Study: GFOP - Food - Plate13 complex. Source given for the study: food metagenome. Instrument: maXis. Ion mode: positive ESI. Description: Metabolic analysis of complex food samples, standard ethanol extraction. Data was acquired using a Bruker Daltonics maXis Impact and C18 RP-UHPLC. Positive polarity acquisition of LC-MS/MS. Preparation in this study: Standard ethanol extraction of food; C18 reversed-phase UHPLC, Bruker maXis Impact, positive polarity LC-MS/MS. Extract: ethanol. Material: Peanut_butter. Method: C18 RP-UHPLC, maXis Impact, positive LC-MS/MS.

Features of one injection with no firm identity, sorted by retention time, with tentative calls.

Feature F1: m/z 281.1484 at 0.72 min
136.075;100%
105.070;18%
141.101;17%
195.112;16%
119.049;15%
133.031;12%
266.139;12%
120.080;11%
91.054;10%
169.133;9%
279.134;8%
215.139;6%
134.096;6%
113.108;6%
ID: Assigned ions: 136.075 C8H10NO+, 105.070 C8H9+. [M+H]+ of C14H20N2O4; probably Tyrosyl-Valine, CC(C)C(NC(=O)C(N)Cc1ccc(O)cc1)C(=O)O or a near isomer. Likely class: Carboxylic acids and derivatives.
Possible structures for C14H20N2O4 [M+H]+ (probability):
  46% Tyrosyl-Valine, CC(C)C(NC(=O)C(N)Cc1ccc(O)cc1)C(=O)O
  54% none of these

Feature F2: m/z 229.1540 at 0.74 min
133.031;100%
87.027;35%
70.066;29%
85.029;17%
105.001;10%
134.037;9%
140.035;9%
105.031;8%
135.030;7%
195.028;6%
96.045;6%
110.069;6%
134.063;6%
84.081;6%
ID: Ion formula C11H21N2O3+; adduct and structure open. A better scan would help confirm this. Some main peaks are unassigned, so the spectrum may be mixed.

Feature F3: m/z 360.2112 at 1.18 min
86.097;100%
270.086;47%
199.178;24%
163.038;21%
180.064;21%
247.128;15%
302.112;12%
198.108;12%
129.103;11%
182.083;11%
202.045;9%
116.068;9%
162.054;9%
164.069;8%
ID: Best ion formula, uncertain: C16H30N3O6+. The call may need more than this one scan.

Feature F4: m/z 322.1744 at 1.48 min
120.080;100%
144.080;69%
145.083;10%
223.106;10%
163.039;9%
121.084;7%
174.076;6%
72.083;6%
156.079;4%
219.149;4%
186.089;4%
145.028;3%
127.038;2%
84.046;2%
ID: Assigned ions: 144.080 C10H10N+, 120.080 C8H10N+. Best ion formula, uncertain: C16H24N3O4+.
Possible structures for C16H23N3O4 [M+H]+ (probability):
  29% Val-Phe-Gly, CC(C)C(N)C(=O)NC(Cc1ccccc1)C(=O)NCC(=O)O
  71% none of these

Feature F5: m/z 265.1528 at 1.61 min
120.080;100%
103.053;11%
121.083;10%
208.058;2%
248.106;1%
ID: Tentatively Phenylalanylvaline, CC(C)C(NC(=O)C(N)Cc1ccccc1)C(=O)O or a related isomer (C14H20N2O3, [M+H]+). Likely class: Carboxylic acids and derivatives.
Possible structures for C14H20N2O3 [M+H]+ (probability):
  28% Phenylalanylvaline, CC(C)C(NC(=O)C(N)Cc1ccccc1)C(=O)O
  72% none of these

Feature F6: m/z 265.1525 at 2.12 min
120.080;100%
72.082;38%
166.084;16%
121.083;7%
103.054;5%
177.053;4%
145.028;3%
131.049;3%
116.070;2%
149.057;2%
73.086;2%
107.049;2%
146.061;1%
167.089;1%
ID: Main product ions: 120.080 C8H10N+, 72.082 C4H10N+. C14H21N2O3+; most likely C14H20N2O3 as [M+H]+. No structure assigned. Likely class: Carboxylic acids and derivatives.
Possible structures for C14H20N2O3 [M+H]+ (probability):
  10% Valylphenylalanine, CC(C)C(N)C(=O)NC(Cc1ccccc1)C(=O)O
  90% none of these

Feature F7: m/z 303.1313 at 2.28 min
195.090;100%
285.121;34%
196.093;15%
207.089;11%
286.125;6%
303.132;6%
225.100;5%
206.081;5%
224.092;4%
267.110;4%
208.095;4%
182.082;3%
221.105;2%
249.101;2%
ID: Mass differences fit H2O to 285.121. Main product ions: 285.121 C16H17N2O3+, 225.100 C14H13N2O+, 207.089 C14H11N2+, 195.090 C13H11N2+. Tentatively Aspergillspin B, OCC(O)C(O)CC(O)c1nccc2c1[nH]c1ccccc12 (C16H18N2O4, [M+H]+). Likely class: Harmala alkaloids.
Possible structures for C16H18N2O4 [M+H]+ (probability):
  63% Aspergillspin B, OCC(O)C(O)CC(O)c1nccc2c1[nH]c1ccccc12
  37% none of these

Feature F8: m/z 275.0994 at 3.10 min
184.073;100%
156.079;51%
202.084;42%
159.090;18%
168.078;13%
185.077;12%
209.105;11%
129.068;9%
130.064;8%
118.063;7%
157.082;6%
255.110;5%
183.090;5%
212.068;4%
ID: Tentative formulas, best first: C14H15N2O4+, score 0.86. The first would be C14H14N2O4 as [M+H]+. Under C14H15N2O4+: fragments: 202.084 C12H12NO2+, 184.073 C12H10NO+, 159.090 C10H11N2+, 156.079 C11H10N+.

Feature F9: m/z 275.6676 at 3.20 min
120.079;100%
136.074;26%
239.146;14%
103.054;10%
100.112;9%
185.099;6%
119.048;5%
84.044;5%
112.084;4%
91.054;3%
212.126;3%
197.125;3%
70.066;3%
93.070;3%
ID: No annotation.

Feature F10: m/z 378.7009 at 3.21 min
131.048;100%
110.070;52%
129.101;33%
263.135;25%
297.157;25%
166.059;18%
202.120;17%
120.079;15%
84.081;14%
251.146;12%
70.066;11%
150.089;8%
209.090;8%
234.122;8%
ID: Low-mass fragments fit 84.081 C5H10N+, 70.066 C4H8N+.

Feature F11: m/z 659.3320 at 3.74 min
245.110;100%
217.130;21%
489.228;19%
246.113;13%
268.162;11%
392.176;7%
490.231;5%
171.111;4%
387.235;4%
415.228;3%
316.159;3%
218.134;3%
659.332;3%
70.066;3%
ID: [M+H]+ of C32H46N6O9; probably CC(NC(=O)C(N)C(C)C)C(=O)N1CCCC1C(=O)NC(Cc1ccccc1)C(=O)N1CCCC1C(=O)NC(CCC(=O)O)C(=O)O or a near isomer. Likely class: Carboxylic acids and derivatives.
Possible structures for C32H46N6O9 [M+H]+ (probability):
  80% CC(NC(=O)C(N)C(C)C)C(=O)N1CCCC1C(=O)NC(Cc1ccccc1)C(=O)N1CCCC1C(=O)NC(CCC(=O)O)C(=O)O
  20% none of these

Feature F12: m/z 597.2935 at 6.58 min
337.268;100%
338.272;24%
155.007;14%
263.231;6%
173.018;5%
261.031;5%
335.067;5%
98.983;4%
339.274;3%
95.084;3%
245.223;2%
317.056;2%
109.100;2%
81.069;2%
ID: Best ion formula, uncertain: C27H50O12P+. A better scan would help confirm this.

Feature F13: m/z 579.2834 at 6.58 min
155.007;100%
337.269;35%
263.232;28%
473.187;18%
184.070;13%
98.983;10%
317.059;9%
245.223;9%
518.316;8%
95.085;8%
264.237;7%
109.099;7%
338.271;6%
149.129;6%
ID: Best ion formula, uncertain: C27H48O11P+. A better scan would help confirm this. Some main peaks are unassigned, so the spectrum may be mixed.

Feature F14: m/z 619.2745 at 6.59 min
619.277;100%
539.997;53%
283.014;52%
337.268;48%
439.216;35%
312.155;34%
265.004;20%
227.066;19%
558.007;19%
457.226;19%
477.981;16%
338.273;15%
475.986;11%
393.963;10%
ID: Mass differences fit C6H10O5 to 457.226, C6H12O6 to 439.216. Ion formula C27H49NaO12P+; adduct and structure open.

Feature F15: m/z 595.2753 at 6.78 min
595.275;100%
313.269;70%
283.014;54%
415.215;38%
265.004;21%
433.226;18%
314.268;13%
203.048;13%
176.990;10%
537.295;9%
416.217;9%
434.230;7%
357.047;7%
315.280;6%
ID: Mass differences fit C6H10O5 to 433.226, C6H12O6 to 415.215. Probably LPI 16:0, C25H49O12P, as [M+Na]+.

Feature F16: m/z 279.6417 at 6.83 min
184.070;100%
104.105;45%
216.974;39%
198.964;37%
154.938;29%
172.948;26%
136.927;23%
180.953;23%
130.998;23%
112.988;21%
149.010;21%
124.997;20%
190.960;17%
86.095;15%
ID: No annotation.

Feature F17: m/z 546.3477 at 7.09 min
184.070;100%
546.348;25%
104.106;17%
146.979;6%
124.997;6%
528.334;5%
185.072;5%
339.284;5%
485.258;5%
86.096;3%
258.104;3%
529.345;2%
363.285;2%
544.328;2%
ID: Probably LPC 20:3, C28H52NO7P, as [M+H]+.

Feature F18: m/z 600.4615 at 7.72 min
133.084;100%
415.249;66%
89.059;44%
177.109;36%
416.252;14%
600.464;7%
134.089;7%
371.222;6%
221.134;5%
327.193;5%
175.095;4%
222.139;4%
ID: Fragment formulas: 415.249 C18H39O10+, 177.109 C8H17O4+, 133.084 C6H13O3+, 89.059 C4H9O2+. [M+NH4]+ of C30H62O10; probably Polidocanol, CCCCCCCCCCCCOCCOCCOCCOCCOCCOCCOCCOCCOCCO or a near isomer. Likely class: Organooxygen compounds.
Possible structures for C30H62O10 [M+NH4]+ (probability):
  73% Polidocanol, CCCCCCCCCCCCOCCOCCOCCOCCOCCOCCOCCOCCOCCO
  27% none of these

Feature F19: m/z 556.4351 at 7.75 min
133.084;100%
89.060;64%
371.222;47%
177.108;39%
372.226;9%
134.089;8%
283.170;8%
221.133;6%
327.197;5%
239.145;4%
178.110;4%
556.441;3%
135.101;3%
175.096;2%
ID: Fragment formulas: 133.084 C6H13O3+, 89.060 C4H9O2+. [M+NH4]+ of C28H58O9; probably Octaethylene glycol monododecyl ether, CCCCCCCCCCCCOCCOCCOCCOCCOCCOCCOCCOCCO or a near isomer. Likely class: Organooxygen compounds.
Possible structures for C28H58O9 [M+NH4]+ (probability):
  74% Octaethylene glycol monododecyl ether, CCCCCCCCCCCCOCCOCCOCCOCCOCCOCCOCCOCCO
  26% none of these

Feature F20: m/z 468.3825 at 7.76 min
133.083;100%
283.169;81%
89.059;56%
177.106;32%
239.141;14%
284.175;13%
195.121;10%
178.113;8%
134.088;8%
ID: Ion formula C24H54NO7+; adduct and structure open. A better scan would help confirm this. Some main peaks are unassigned, so the spectrum may be mixed.

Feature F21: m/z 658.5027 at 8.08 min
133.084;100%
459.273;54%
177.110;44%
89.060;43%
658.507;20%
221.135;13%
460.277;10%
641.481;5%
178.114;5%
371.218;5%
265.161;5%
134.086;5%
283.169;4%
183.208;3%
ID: Peaks explained: 459.273 C20H43O11+, 177.110 C8H17O4+, 133.084 C6H13O3+, 89.060 C4H9O2+. C33H72NO11+; most likely C33H68O11 as [M+NH4]+. No structure assigned. Likely class: Organooxygen compounds.
Possible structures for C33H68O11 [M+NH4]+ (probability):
  18% CCCCCCCCCCCC(C)OCCOCCOCCOCCOCCOCCOCCOCCOCCOCCO
  11% C13-Alcohol-10-ethoxylate, CCCCCCCCCCCCCOCCOCCOCCOCCOCCOCCOCCOCCOCCOCCO
  71% none of these

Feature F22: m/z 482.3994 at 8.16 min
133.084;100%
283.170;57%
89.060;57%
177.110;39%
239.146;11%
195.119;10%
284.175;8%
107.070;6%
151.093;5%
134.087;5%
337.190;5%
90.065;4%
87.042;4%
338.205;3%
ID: Peaks explained: 239.146 C10H23O6+, 107.070 C4H11O3+. C25H56NO7+; most likely C25H52O7 as [M+NH4]+. No structure assigned.
Possible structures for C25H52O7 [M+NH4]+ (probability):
  13% CCCCCCCCCCCCCOCCOCCOCCOCCOCCOCCO
  7% CCCCCCCCCCCC(C)OCCOCCOCCOCCOCCOCCO (in silico)
  80% none of these

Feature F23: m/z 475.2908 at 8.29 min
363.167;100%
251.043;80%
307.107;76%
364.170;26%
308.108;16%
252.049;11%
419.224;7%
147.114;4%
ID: Fragment formulas: 363.167 C20H28O4P+, 307.107 C16H20O4P+, 251.043 C12H12O4P+. Tentatively bis(2,4-ditert-butylphenyl) hydrogen phosphate, CC(C)(C)c1ccc(OP(=O)(O)Oc2ccc(C(C)(C)C)cc2C(C)(C)C)c(C(C)(C)C)c1 (C28H43O4P, [M+H]+). Likely class: Organic phosphoric acids and derivatives.
Possible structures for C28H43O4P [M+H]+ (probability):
  58% bis(2,4-ditert-butylphenyl) hydrogen phosphate, CC(C)(C)c1ccc(OP(=O)(O)Oc2ccc(C(C)(C)C)cc2C(C)(C)C)c(C(C)(C)C)c1
  42% none of these

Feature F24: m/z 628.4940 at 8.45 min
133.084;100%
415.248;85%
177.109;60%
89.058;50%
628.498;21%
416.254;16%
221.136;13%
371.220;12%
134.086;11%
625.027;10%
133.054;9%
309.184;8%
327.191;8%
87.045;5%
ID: Assigned ions: 415.248 C18H39O10+, 133.084 C6H13O3+. C32H70NO10+; most likely C32H66O10 as [M+NH4]+. No structure assigned. Likely class: Organooxygen compounds.
Possible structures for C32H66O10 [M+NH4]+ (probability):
  29% CCCCCCCCCCCCCCOCCOCCOCCOCCOCCOCCOCCOCCOCCO
  4% CCCCCCCCCCCCC(C)OCCOCCOCCOCCOCCOCCOCCOCCOCCO (in silico)
  67% none of these

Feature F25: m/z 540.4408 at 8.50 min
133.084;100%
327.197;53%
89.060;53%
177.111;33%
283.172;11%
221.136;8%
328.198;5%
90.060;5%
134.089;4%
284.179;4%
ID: Fragments: 327.197 C14H31O8+, 283.172 C12H27O7+. Tentatively CCCCCCCCCCCCCCOCCOCCOCCOCCOCCOCCOCCO or a related isomer (C28H58O8, [M+NH4]+). Likely class: Organooxygen compounds.
Possible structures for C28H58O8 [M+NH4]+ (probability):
  59% CCCCCCCCCCCCCCOCCOCCOCCOCCOCCOCCOCCO
  41% none of these

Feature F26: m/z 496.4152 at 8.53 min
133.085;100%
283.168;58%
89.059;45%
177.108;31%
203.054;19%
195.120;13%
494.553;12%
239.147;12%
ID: Fragments: 239.147 C10H23O6+, 195.120 C8H19O5+. C26H58NO7+; most likely C26H54O7 as [M+NH4]+. No structure assigned. Likely class: Organooxygen compounds.
Possible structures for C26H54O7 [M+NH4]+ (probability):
  30% 3,6,9,12,15,18-Hexaoxadotriacontan-1-ol, CCCCCCCCCCCCCCOCCOCCOCCOCCOCCOCCO
  7% CCCCCCCCCCCCC(C)OCCOCCOCCOCCOCCOCCO (in silico)
  63% none of these

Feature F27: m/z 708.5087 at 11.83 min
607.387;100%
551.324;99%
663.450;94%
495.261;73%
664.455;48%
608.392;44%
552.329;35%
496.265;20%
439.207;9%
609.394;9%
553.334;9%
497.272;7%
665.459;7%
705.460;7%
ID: Mass differences fit C2H7N to 663.450. Tentative formulas, best first: C37H75NO9P+, score 0.10.

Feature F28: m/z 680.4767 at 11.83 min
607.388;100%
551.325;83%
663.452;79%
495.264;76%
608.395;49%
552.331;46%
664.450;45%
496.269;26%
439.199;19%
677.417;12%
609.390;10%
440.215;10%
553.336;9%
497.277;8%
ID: Mass differences fit NH3 to 663.452. Assigned ions: 664.450 C41H63NO4P+, 663.452 C42H64O4P+, 607.388 C38H56O4P+, 551.325 C34H48O4P+, 495.264 C30H40O4P+, 439.199 C26H32O4P+. Best ion formula, uncertain: C42H67NO4P+. Likely class: Organic phosphoric acids and derivatives.

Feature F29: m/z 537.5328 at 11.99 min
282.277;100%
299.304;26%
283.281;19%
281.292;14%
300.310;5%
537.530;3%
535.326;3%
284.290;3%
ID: Fragments: 299.304 C18H39N2O+, 282.277 C18H36NO+. Tentatively N-[2-(hexadecanoylamino)ethyl]hexadecanamide, CCCCCCCCCCCCCCCC(=O)NCCNC(=O)CCCCCCCCCCCCCCC or a related isomer (C34H68N2O2, [M+H]+). Likely class: Fatty Acyls.
Possible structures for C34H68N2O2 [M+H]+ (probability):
  68% N-[2-(hexadecanoylamino)ethyl]hexadecanamide, CCCCCCCCCCCCCCCC(=O)NCCNC(=O)CCCCCCCCCCCCCCC
  32% none of these
